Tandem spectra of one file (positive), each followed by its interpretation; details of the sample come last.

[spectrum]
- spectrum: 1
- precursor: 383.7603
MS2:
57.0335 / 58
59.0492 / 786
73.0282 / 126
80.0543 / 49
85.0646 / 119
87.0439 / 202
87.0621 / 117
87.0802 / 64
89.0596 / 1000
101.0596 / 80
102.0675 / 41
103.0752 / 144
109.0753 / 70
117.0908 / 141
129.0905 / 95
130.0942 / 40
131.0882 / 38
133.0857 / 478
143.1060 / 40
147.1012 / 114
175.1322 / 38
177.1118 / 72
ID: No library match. Formula: undetermined. Low-mass fragments fit 109.0753 C6H9N2+, 101.0596 C5H9O2+, 89.0596 C4H9O2+, 87.0439 C4H7O2+, 73.0282 C3H5O2+, 59.0492 C3H7O+, 57.0335 C3H5O+. Elutes at 16.0 min.

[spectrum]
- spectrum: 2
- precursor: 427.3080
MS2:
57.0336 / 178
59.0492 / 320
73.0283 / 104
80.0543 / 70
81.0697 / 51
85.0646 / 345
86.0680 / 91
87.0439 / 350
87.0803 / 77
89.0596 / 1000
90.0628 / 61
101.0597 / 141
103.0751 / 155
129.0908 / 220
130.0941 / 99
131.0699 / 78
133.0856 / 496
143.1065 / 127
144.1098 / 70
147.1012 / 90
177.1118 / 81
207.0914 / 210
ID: Ion C20H44NO8+, likely [M+NH4]+ of C20H40O8; structure open. The selected precursor is its M+1 isotope peak. Elutes at 16.1 min.

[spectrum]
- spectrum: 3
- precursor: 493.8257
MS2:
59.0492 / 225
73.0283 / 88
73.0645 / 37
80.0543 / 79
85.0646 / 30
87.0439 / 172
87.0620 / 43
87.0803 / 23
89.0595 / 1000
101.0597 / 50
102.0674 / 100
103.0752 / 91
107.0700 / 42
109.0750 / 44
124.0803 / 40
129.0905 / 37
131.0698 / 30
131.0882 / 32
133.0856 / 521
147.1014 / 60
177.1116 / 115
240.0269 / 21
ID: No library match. Formula: undetermined. Low-mass fragments fit 89.0595 C4H9O2+, 87.0439 C4H7O2+, 73.0283 C3H5O2+, 59.0492 C3H7O+. Elutes at 16.2 min.

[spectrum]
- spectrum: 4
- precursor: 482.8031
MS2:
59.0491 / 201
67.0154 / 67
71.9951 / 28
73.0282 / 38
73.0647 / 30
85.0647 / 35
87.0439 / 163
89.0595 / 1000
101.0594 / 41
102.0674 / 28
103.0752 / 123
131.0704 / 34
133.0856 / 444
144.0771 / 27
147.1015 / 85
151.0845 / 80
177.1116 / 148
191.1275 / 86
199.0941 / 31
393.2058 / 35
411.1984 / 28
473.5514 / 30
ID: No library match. Formula: undetermined. Low-mass fragments fit 147.1015 C7H15O3+, 89.0595 C4H9O2+, 87.0439 C4H7O2+, 59.0491 C3H7O+. Elutes at 16.2 min.

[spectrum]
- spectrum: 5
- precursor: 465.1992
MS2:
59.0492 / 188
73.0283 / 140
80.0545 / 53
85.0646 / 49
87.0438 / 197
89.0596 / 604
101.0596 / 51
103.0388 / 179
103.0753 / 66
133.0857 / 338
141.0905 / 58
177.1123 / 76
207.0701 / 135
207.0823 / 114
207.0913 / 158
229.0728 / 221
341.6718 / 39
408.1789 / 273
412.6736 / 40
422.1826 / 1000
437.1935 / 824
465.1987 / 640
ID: Ion C25H26N6NaO2+, likely [M+Na]+ of C25H26N6O2; structure open. This scan alone may not settle the call. Elutes at 16.3 min.
Assigned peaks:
- 465.1987 = precursor
- 207.0913 = C14H11N2+
- 141.0905 = C8H13O2+
- 103.0753 = C5H11O2+
- 101.0596 = C5H9O2+
- 87.0438 = C4H7O2+
- 85.0646 = C5H9O+
- 73.0283 = C3H5O2+
- 59.0492 = C3H7O+

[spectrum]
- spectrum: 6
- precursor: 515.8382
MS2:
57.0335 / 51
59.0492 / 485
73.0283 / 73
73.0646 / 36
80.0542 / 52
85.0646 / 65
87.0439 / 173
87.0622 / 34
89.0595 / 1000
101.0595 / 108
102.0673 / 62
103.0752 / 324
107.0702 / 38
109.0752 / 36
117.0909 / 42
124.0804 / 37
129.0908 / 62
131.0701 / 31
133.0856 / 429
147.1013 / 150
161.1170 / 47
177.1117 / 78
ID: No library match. Formula: undetermined. Low-mass fragments fit 89.0595 C4H9O2+, 87.0439 C4H7O2+, 73.0283 C3H5O2+, 59.0492 C3H7O+, 57.0335 C3H5O+. Elutes at 16.3 min.

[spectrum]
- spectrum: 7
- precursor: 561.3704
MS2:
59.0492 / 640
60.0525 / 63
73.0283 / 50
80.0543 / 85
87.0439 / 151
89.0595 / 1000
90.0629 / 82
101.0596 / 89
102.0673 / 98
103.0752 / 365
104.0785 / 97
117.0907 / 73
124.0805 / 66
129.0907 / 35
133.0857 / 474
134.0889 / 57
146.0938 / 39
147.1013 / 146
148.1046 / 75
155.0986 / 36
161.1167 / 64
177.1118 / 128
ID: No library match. Formula: undetermined. Low-mass fragments fit 89.0595 C4H9O2+, 87.0439 C4H7O2+, 73.0283 C3H5O2+, 59.0492 C3H7O+. Elutes at 16.3 min.

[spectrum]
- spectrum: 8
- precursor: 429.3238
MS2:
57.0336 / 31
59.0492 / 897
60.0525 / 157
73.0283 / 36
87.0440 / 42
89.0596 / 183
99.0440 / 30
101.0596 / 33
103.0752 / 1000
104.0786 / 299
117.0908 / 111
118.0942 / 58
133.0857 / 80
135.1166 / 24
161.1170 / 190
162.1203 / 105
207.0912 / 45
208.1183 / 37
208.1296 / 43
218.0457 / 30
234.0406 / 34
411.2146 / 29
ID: Ion C20H46NO8+, likely [M+NH4]+ of C20H42O8; structure open. Class: Organooxygen compounds. The selected precursor is its M+1 isotope peak. Elutes at 16.3 min.

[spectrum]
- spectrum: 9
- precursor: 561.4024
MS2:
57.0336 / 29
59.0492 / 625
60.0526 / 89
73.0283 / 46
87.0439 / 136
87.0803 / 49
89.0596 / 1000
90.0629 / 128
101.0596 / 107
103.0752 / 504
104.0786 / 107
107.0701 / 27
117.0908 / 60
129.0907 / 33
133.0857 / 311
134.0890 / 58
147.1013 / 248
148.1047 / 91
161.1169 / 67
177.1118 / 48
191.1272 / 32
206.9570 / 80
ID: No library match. Formula: undetermined. Low-mass fragments fit 89.0596 C4H9O2+, 87.0439 C4H7O2+, 59.0492 C3H7O+. Elutes at 16.4 min.

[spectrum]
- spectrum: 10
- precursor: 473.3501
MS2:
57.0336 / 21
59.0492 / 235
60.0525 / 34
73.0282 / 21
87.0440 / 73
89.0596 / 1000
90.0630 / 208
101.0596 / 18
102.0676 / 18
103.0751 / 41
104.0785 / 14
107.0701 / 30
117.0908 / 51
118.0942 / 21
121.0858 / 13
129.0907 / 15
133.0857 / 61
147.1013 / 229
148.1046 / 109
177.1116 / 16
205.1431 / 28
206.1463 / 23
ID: Ion C22H50NO9+, likely [M+NH4]+ of C22H46O9; structure open. Class: Organooxygen compounds. The selected precursor is its M+1 isotope peak. Elutes at 16.4 min.

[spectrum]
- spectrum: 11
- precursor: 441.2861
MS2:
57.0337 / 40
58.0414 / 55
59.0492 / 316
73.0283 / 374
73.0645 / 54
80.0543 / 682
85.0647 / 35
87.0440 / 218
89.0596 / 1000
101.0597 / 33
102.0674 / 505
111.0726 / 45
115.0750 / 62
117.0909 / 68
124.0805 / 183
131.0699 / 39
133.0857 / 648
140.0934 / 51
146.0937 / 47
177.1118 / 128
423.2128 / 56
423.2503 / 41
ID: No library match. Formula: undetermined. Low-mass fragments fit 89.0596 C4H9O2+, 87.0440 C4H7O2+, 73.0283 C3H5O2+, 59.0492 C3H7O+. Elutes at 16.5 min.

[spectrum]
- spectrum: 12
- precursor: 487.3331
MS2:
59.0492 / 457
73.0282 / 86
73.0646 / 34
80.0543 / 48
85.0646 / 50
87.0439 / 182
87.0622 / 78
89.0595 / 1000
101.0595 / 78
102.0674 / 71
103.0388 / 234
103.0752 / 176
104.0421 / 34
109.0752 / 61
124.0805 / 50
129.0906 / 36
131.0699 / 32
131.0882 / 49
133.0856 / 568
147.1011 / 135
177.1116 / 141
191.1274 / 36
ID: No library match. Formula: undetermined. Low-mass fragments fit 109.0752 C6H9N2+, 103.0388 C4H7O3+, 89.0595 C4H9O2+, 87.0439 C4H7O2+, 73.0282 C3H5O2+, 59.0492 C3H7O+. Elutes at 16.5 min.

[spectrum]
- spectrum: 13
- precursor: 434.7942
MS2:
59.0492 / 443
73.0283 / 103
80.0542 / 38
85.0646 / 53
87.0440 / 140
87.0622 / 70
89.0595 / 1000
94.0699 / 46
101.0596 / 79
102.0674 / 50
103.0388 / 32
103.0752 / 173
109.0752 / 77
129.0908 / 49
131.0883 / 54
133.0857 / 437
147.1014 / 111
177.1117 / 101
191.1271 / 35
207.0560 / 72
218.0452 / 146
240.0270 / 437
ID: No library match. Formula: undetermined. Low-mass fragments fit 109.0752 C6H9N2+, 89.0595 C4H9O2+, 87.0440 C4H7O2+, 73.0283 C3H5O2+, 59.0492 C3H7O+. Elutes at 16.5 min.

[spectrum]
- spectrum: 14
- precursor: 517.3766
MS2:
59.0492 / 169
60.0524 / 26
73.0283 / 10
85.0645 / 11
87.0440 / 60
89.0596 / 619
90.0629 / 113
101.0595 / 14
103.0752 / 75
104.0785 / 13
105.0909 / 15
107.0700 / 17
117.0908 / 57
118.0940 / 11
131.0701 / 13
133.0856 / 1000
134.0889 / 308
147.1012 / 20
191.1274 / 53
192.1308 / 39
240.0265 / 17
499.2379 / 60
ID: Ion C24H54NO10+, likely [M+NH4]+ of C24H50O10; structure open. Class: Organooxygen compounds. The selected precursor is its M+1 isotope peak. Elutes at 16.5 min.

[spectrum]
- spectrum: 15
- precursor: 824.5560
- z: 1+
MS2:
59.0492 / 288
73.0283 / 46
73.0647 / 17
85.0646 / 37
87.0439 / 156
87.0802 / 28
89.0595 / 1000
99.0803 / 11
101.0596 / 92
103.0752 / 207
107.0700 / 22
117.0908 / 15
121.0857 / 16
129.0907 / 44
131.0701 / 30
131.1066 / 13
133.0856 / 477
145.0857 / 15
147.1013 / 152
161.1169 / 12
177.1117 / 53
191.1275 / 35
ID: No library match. Formula: undetermined. Low-mass fragments fit 89.0595 C4H9O2+, 87.0439 C4H7O2+, 59.0492 C3H7O+. Elutes at 16.5 min.

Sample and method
MS platform: Q Exactive HF
Preparation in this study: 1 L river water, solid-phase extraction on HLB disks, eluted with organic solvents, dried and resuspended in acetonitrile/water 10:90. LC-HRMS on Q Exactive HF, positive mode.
Setting: river, Luxembourg monitoring
Material: river surface water
Method: LC-HRMS Q Exactive HF, positive mode
Extract: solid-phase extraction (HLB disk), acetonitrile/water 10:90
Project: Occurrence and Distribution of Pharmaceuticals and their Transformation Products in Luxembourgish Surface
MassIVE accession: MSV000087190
